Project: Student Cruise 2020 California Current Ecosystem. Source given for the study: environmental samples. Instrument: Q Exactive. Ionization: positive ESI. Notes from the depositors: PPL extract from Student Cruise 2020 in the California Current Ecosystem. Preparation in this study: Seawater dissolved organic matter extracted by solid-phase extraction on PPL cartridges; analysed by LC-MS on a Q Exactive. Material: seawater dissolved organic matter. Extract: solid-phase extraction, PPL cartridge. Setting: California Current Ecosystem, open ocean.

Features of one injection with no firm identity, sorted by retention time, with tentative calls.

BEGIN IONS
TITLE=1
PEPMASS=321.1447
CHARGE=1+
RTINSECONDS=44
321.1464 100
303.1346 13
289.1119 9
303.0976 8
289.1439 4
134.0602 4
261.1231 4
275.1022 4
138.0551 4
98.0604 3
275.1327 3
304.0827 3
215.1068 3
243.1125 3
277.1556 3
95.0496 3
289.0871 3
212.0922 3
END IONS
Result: Best ion formula, uncertain: C16H21N2O5+.
Fragment ions: 321.1464: C16H21N2O5+ precursor; 303.1346: C16H19N2O4+ (H2O lost); 277.1556: C15H21N2O3+ (CO2 lost); 215.1068: C14H15O2+ (C2H6N2O3 lost); 212.0922: C10H14NO4+ (C6H7NO lost); 138.0551: C7H8NO2+ (C9H13NO3 lost); 134.0602: C8H8NO+ (C8H13NO4 lost); 98.0604: C5H8NO+; 95.0496: C6H7O+

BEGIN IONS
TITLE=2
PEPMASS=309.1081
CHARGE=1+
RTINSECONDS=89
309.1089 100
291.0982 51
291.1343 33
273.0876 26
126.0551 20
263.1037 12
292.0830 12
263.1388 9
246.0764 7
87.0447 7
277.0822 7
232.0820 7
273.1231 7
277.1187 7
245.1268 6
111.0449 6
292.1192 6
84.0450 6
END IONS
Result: Likely formula C14H16N2O6 ([M+H]+, ion C14H17N2O6+).
Fragment ions: 309.1089: C14H17N2O6+ precursor; 292.0830: C14H14NO6+ (NH3 lost); 291.0982: C14H15N2O5+ (H2O lost); 277.0822: C13H13N2O5+ (CH4O lost); 273.0876: C14H13N2O4+ (2 H2O lost); 263.1037: C13H15N2O4+ (CH2O2 lost); 246.0764: C13H12NO4+ (CH5NO2 lost); 232.0820: C9H14NO6+ (C5H3N lost); 126.0551: C6H8NO2+ (C8H9NO4 lost); 111.0449: C6H7O2+ (C8H10N2O4 lost); 87.0447: C4H7O2+; 84.0450: C4H6NO+

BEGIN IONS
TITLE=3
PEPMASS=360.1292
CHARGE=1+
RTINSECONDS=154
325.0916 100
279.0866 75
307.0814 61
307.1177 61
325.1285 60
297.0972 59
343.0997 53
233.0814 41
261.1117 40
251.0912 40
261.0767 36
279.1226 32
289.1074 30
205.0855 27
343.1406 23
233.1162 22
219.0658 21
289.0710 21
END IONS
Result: Likely formula C15H18O9 ([M+NH4]+, ion C15H22NO9+).
Fragment ions: 307.0814: C15H15O7+ (2 H2O + NH3 lost); 297.0972: C14H17O7+ (CH5NO2 lost); 289.0710: C15H13O6+ (H9NO3 lost); 279.0866: C14H15O6+ (CH7NO3 lost); 261.0767: C14H13O5+ (CH9NO4 lost); 233.0814: C13H13O4+ (C2H9NO5 lost); 219.0658: C12H11O4+ (C3H11NO5 lost)

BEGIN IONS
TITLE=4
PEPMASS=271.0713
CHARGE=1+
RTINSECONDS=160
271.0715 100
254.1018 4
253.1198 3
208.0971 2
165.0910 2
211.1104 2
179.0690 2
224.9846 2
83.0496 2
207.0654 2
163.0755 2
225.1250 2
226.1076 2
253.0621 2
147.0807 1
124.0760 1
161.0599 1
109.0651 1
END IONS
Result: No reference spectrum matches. Formula: undetermined. Mass differences fit H2O to 253.0621. Small ions: 83.0496 C5H7O+.

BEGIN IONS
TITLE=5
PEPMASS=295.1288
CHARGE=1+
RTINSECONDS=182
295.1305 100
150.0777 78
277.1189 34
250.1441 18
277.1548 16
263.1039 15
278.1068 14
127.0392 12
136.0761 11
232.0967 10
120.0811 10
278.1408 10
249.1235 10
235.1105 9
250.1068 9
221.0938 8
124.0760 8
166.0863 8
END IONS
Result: Composition C14H19N2O5+; not identified further.

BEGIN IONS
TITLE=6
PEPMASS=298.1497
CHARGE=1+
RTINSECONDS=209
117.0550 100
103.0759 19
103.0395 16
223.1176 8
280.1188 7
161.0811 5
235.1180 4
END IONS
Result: [M+NH4]+ of C11H20O8; best candidate, uncertain: COC(=O)COCCOCCOCCOCC(=O)O. Class: Carboxylic acids and derivatives.
Ranked candidates for C11H20O8 [M+NH4]+: 55% COC(=O)COCCOCCOCCOCC(=O)O; 45% not listed
Fragment ions: 235.1180: C10H19O6+ (CH5NO2 lost); 223.1176: C9H19O6+ (C2H5NO2 lost); 161.0811: C7H13O4+ (C4H11NO4 lost); 117.0550: C5H9O3+ (C6H15NO5 lost); 103.0759: C5H11O2+ (C6H13NO6 lost); 103.0395: C4H7O3+ (C7H17NO5 lost)

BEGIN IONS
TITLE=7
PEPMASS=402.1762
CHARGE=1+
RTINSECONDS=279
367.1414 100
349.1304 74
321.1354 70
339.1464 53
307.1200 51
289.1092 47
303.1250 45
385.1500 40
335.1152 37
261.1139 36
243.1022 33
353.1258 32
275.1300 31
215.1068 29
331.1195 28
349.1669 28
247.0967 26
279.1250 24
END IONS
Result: Likely formula C18H24O9 ([M+NH4]+, ion C18H28NO9+).

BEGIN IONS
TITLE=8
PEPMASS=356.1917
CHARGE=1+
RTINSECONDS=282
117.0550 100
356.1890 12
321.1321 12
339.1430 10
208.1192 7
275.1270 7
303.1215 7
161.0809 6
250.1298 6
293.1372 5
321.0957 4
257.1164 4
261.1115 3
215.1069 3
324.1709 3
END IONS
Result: Tentatively COC(=O)COCCOCCOCCOCCOCC(=O)OC or a related isomer (C14H26O9, [M+NH4]+).
Ranked candidates for C14H26O9 [M+NH4]+: 8% COC(=O)COCCOCCOCCOCCOCC(=O)OC; 5% O=C(O)CCOCCOCCOCCOCCOCCC(=O)O; 87% not listed
Fragment ions: 356.1890: C14H30NO9+ precursor; 250.1298: C10H20NO6+ (C4H10O3 lost); 208.1192: C8H18NO5+ (C6H12O4 lost); 161.0809: C7H13O4+ (C7H17NO5 lost); 117.0550: C5H9O3+

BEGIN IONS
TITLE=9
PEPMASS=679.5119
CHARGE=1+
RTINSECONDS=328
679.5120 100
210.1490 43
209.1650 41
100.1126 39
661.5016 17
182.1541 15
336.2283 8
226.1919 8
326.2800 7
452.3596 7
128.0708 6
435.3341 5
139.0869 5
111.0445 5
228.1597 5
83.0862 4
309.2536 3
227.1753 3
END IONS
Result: Tentatively O=C1CCCCC(=O)NCCCCCCNC(=O)CCCCC(=O)NCCCCCCNC(=O)CCCCC(=O)NCCCCCCN1 or a related isomer (C36H66N6O6, [M+H]+). Class: Lactams.
Ranked candidates for C36H66N6O6 [M+H]+: 35% O=C1CCCCC(=O)NCCCCCCNC(=O)CCCCC(=O)NCCCCCCNC(=O)CCCCC(=O)NCCCCCCN1; 65% not listed
Fragment ions: 679.5120: C36H67N6O6+ precursor; 661.5016: C36H65N6O5+ (H2O lost); 452.3596: C24H46N5O3+; 435.3341: C24H43N4O3+; 228.1597: C12H22NO3+; 227.1753: C12H23N2O2+; 226.1919: C12H24N3O+; 210.1490: C12H20NO2+; 209.1650: C12H21N2O+; 182.1541: C11H20NO+; 139.0869: C7H11N2O+; 128.0708: C6H10NO2+; 111.0445: C6H7O2+; 100.1126: C6H14N+; 83.0862: C6H11+

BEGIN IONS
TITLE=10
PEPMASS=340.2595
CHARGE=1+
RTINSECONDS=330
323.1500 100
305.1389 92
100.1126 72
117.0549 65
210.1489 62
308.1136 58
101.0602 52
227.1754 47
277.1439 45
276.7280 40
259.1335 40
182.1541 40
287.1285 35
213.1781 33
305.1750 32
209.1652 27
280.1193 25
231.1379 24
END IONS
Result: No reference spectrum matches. Formula: undetermined. Small ions: 117.0549 C5H9O3+, 101.0602 C5H9O2+, 100.1126 C6H14N+.

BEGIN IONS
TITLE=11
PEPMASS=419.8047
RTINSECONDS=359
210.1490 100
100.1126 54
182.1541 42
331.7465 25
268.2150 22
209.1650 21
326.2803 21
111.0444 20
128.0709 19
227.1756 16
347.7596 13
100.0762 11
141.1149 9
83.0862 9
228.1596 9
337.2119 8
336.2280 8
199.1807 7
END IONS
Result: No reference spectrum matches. Formula: undetermined. Small ions: 128.0709 C6H10NO2+, 111.0444 C6H7O2+, 100.1126 C6H14N+, 100.0762 C5H10NO+, 83.0862 C6H11+.

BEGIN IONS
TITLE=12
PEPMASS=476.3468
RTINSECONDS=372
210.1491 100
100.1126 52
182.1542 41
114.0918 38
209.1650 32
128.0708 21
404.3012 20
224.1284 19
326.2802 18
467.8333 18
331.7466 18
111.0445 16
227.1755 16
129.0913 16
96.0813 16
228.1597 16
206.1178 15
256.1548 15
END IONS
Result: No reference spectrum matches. Formula: undetermined. Small ions: 129.0913 C7H13O2+, 128.0708 C6H10NO2+, 114.0918 C6H12NO+, 111.0445 C6H7O2+, 100.1126 C6H14N+, 96.0813 C6H10N+.

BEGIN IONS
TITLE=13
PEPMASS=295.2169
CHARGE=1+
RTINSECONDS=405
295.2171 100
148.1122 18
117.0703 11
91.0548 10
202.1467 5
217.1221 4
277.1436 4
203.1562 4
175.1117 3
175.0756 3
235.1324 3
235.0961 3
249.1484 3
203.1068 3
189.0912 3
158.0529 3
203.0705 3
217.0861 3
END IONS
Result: Composition C20H27N2+; not identified further. A better scan would help confirm this.
Fragment ions: 295.2171: C20H27N2+ precursor; 202.1467: C13H18N2+•; 148.1122: C10H14N+ (C10H13N lost); 117.0703: C9H9+ (C11H18N2 lost); 91.0548: C7H7+

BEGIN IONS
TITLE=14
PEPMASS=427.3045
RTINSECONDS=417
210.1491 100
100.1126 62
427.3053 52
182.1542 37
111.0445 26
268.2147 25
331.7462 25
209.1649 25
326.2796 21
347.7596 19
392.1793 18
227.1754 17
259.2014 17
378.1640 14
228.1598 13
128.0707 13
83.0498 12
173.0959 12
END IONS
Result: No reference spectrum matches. Formula: undetermined. Small ions: 128.0707 C6H10NO2+, 111.0445 C6H7O2+, 100.1126 C6H14N+, 83.0498 C5H7O+.

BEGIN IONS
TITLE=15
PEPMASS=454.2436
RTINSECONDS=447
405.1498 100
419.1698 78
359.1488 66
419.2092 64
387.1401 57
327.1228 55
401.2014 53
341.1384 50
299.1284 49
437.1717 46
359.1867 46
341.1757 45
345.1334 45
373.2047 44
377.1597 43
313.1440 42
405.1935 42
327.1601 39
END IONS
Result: Likely formula C23H32O8 ([M+NH4]+, ion C23H36NO8+). Some main peaks are unassigned, so the spectrum may be mixed.

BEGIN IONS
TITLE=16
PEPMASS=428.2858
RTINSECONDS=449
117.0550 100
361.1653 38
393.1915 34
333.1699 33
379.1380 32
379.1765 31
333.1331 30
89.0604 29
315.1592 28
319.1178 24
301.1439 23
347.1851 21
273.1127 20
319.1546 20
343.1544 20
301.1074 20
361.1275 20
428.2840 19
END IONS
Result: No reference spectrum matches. Formula: undetermined. Small ions: 117.0550 C5H9O3+, 89.0604 C4H9O2+.

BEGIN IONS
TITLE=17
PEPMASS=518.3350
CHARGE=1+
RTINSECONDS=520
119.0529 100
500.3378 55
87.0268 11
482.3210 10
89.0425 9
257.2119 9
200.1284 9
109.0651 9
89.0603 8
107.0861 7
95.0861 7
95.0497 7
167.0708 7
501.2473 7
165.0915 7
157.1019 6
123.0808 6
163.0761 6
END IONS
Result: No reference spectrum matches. Formula: undetermined. Small ions: 157.1019 C12H13+, 123.0808 C8H11O+, 109.0651 C7H9O+, 107.0861 C8H11+, 95.0861 C7H11+, 95.0497 C6H7O+, 89.0603 C4H9O2+.

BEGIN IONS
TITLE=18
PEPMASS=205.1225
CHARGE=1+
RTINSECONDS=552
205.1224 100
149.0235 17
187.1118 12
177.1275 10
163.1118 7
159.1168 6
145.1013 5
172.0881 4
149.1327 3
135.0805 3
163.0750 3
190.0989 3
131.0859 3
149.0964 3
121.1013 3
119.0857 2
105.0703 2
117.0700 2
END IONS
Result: Composition C13H17O2+; not identified further.
Fragment ions: 205.1224: C13H17O2+ precursor; 190.0989: C12H14O2+•; 187.1118: C13H15O+ (H2O lost); 177.1275: C12H17O+ (CO lost); 172.0881: C12H12O+•; 163.1118: C11H15O+ (C2H2O lost); 163.0750: C10H11O2+ (C3H6 lost); 159.1168: C12H15+ (CH2O2 lost); 149.1327: C11H17+ (C2O2 lost); 149.0964: C10H13O+ (C3H4O lost); 145.1013: C11H13+ (C2H4O2 lost); 135.0805: C9H11O+ (C4H6O lost); 131.0859: C10H11+ (C3H6O2 lost); 121.1013: C9H13+ (C4H4O2 lost); 119.0857: C9H11+ (C4H6O2 lost); 117.0700: C9H9+ (C4H8O2 lost); 105.0703: C8H9+ (C5H8O2 lost)

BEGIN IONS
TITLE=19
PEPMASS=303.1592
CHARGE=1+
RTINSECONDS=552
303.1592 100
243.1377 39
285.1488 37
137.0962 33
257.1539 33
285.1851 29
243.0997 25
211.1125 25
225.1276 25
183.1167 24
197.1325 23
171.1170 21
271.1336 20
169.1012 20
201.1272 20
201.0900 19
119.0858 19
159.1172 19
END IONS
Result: Composition C18H23O4+; not identified further.
Fragment ions: 303.1592: C18H23O4+ precursor; 285.1488: C18H21O3+ (H2O lost); 271.1336: C17H19O3+ (CH4O lost); 257.1539: C17H21O2+ (CH2O2 lost); 225.1276: C16H17O+ (C2H6O3 lost); 211.1125: C15H15O+ (C3H8O3 lost); 201.1272: C14H17O+ (C4H6O3 lost); 197.1325: C15H17+ (C3H6O4 lost); 183.1167: C14H15+ (C4H8O4 lost); 171.1170: C13H15+ (C5H8O4 lost); 169.1012: C13H13+ (C5H10O4 lost); 159.1172: C12H15+ (C6H8O4 lost); 137.0962: C9H13O+ (C9H10O3 lost); 119.0858: C9H11+ (C9H12O4 lost)

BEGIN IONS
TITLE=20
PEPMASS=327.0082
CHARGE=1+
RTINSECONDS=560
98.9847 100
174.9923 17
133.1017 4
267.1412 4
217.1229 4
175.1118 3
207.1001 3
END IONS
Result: Best ion formula, uncertain: C9H19Cl3O4P+. The call may need more than this one scan.

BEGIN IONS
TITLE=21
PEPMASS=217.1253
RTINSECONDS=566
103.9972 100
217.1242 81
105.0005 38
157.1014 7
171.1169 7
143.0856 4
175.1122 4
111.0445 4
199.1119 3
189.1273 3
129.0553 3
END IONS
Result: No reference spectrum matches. Formula: undetermined.

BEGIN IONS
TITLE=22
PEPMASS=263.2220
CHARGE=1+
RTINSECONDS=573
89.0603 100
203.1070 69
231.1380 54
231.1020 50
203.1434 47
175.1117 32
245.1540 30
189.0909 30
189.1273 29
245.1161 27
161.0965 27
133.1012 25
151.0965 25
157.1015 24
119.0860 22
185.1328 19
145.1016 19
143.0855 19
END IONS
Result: Likely formula C14H30O4 ([M+H]+, ion C14H31O4+). Some main peaks are unassigned, so the spectrum may be mixed.

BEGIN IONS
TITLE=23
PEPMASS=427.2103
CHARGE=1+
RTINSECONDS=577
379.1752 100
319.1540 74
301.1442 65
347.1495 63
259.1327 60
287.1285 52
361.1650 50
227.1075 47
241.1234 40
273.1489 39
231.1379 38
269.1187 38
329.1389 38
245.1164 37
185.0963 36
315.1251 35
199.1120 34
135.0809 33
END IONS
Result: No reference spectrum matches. Formula: undetermined. Small ions: 135.0809 C9H11O+.

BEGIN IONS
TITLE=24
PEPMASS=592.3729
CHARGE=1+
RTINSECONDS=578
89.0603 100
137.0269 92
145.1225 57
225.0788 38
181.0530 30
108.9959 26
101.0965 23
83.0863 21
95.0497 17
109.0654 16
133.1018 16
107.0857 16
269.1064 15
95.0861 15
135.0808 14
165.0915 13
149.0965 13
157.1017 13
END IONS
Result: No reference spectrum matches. Formula: undetermined. Small ions: 157.1017 C12H13+, 149.0965 C10H13O+, 145.1225 C8H17O2+, 135.0808 C9H11O+, 133.1018 C10H13+, 109.0654 C7H9O+, 107.0857 C8H11+, 101.0965 C6H13O+, 95.0861 C7H11+, 95.0497 C6H7O+, 89.0603 C4H9O2+, 83.0863 C6H11+.

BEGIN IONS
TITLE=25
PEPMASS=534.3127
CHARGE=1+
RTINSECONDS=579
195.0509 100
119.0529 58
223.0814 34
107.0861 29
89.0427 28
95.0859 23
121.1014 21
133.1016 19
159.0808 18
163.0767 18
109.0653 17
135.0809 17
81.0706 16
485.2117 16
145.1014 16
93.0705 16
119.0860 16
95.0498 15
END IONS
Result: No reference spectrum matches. Formula: undetermined. Small ions: 145.1014 C11H13+, 135.0809 C9H11O+, 133.1016 C10H13+, 121.1014 C9H13+, 119.0860 C9H11+, 109.0653 C7H9O+, 107.0861 C8H11+, 95.0859 C7H11+, 95.0498 C6H7O+, 93.0705 C7H9+, 81.0706 C6H9+.
